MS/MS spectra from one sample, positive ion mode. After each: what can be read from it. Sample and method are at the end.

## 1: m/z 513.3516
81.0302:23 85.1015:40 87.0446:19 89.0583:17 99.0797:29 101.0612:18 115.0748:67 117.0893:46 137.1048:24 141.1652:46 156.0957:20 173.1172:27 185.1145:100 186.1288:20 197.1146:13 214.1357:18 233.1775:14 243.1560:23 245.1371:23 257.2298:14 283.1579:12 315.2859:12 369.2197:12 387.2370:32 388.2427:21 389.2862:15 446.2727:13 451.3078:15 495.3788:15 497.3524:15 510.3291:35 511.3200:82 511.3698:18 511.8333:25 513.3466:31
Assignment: Small ions: 173.1172 C9H17O3+, 87.0446 C4H7O2+, 85.1015 C6H13+. No formula scored well. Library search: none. Eluted at 407 s.

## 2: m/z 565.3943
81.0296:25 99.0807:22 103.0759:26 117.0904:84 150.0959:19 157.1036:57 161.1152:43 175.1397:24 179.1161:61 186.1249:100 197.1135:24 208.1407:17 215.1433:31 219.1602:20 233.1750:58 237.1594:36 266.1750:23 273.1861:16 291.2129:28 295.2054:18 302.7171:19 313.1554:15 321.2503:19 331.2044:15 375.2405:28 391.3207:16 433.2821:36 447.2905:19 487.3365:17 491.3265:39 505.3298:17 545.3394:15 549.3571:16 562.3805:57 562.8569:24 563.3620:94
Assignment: Small ions: 103.0759 C5H11O2+, 99.0807 C6H11O+. No formula scored well. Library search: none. Eluted at 409 s.

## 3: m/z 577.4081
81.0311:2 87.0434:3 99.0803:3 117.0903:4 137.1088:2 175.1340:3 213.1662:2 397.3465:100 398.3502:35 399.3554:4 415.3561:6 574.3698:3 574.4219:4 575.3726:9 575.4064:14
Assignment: Mass differences fit C6H12O6 to 397.3465. Best ion formula, uncertain: C34H57O7+. This scan alone may not settle the call. Estimated probability 0.81. Eluted at 409 s.
Structure candidates for C34H56O7 [M+H]+, most likely first: CC1CCC2(CC3CC4C5CCC6CC(OC7OC(CO)C(O)C(O)C7O)CCC6(C)C5CCC4(C)C3C2C)OC1 10%; CC(C)C(C)CCC(C)C1CCC2C3CC=C4CC(OC5OC(CO)C(O)C(O)C5O)CCC4(C)C3C(=O)CC12C 9%; none of these 81%

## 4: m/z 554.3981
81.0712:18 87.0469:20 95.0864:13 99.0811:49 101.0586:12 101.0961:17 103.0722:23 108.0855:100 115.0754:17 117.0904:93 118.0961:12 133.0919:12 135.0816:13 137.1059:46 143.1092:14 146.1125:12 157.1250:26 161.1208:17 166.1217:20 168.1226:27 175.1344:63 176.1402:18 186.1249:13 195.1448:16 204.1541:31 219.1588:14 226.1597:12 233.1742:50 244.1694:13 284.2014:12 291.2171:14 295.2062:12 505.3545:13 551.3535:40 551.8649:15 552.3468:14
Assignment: Small ions: 115.0754 C6H11O2+, 101.0961 C6H13O+, 99.0811 C6H11O+. No formula scored well. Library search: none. Eluted at 410 s.

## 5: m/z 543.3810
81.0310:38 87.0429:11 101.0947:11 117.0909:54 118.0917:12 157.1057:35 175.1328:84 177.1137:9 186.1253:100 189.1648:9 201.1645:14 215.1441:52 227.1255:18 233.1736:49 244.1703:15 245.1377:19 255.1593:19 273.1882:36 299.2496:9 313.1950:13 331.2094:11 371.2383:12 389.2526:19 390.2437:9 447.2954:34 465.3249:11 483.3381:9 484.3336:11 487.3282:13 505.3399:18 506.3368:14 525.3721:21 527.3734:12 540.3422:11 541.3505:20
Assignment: Mass differences fit H2O to 525.3721. Small ions: 117.0909 C6H13O2+. No formula scored well. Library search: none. Eluted at 411 s.

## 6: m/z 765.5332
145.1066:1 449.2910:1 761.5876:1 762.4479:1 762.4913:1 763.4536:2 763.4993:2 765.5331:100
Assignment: Best ion formula, uncertain: C38H78NaO13+. This ion alone may not settle the call. Eluted at 413 s.

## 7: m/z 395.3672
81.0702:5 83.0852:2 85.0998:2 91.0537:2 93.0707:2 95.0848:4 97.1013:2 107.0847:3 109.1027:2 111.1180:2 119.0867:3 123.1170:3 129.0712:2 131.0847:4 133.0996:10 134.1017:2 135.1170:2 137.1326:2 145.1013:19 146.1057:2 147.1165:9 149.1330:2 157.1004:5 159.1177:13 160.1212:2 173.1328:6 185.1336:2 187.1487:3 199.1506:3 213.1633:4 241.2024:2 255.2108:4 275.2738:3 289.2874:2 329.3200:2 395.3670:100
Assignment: Best ion formula, uncertain: C29H47+. Likely class: Steroids and steroid derivatives. Estimated probability 0.88. Eluted at 414 s.
Structure candidates, most likely first: Ikshusterol, CCC(CCC(C)C1CCC2C3C(O)C=C4CC(O)CCC4(C)C3CCC12C)C(C)C as [M+H-2H2O]+ 19%; Stigmast-4-ene-3,6-diol, CCC(CCC(C)C1CCC2C3CC(O)C4=CC(O)CCC4(C)C3CCC12C)C(C)C as [M+H-2H2O]+ 4%; CCC(CCC(C)C1CCC2C3C=CC4=CC=CCC4(C)C3CCC12C)C(C)C as [M+H]+ 4%; none of these 73%

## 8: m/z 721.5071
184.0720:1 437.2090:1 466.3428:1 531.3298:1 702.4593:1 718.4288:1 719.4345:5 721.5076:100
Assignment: Best ion formula, uncertain: C36H74NaO12+. This ion alone may not settle the call. Eluted at 414 s.

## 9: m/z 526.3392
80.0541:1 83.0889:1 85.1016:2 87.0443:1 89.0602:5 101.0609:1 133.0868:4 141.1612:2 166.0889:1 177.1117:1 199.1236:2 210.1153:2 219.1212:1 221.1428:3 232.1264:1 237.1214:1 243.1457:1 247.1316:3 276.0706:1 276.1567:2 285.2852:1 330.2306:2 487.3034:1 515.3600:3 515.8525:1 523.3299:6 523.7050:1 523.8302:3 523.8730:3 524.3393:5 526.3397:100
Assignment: Small ions: 89.0602 C4H9O2+, 87.0443 C4H7O2+, 85.1016 C6H13+. Commonly read as 89.0602 (polyethylene glycol unit), though other structures fit. No formula scored well. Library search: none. Eluted at 414 s.

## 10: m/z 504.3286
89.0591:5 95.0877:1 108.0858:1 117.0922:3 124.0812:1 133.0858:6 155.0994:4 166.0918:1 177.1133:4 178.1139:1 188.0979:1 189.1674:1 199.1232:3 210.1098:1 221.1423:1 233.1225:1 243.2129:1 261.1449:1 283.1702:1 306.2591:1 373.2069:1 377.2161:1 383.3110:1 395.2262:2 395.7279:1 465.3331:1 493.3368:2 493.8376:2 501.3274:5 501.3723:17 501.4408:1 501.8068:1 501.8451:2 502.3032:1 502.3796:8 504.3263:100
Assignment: Small ions: 133.0858 C6H13O3+, 89.0591 C4H9O2+. Commonly read as 133.0858 (polyethylene glycol unit), 89.0591 (polyethylene glycol unit), though other structures fit. No formula scored well. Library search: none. Eluted at 415 s.

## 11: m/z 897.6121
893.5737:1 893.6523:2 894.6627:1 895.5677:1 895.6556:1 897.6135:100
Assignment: Best ion formula, uncertain: C44H90NaO16+. This ion alone may not settle the call. Eluted at 417 s.

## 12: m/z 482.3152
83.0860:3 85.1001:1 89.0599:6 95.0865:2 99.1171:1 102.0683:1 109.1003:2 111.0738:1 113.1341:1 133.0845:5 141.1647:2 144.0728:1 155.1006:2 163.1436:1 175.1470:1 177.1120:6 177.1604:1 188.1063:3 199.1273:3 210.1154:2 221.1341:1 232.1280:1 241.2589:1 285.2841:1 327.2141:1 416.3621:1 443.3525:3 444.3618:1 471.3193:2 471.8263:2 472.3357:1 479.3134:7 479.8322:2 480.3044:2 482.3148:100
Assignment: Small ions: 99.1171 C7H15+, 89.0599 C4H9O2+, 83.0860 C6H11+. Commonly read as 89.0599 (polyethylene glycol unit), though other structures fit. No formula scored well. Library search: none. Eluted at 417 s.

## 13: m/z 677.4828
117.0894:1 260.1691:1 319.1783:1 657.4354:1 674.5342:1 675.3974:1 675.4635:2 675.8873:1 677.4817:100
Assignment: Best ion formula, uncertain: C34H70NaO11+. This ion alone may not settle the call. Eluted at 417 s.

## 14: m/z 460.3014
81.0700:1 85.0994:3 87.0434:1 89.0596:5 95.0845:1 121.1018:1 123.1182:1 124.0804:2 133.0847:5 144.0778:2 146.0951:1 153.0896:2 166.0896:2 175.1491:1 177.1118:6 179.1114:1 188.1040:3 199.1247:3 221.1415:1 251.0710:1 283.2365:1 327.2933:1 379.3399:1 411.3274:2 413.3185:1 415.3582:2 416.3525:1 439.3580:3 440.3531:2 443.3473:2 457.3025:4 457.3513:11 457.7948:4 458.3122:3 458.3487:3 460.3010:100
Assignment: Small ions: 89.0596 C4H9O2+, 87.0434 C4H7O2+, 81.0700 C6H9+. Commonly read as 89.0596 (polyethylene glycol unit), though other structures fit. No formula scored well. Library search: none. Eluted at 418 s.

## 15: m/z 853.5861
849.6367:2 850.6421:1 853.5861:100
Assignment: Best ion formula, uncertain: C42H86NaO15+. This ion alone may not settle the call. Eluted at 418 s.

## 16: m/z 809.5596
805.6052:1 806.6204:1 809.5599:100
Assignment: Best ion formula, uncertain: C40H82NaO14+. This ion alone may not settle the call. Eluted at 418 s.
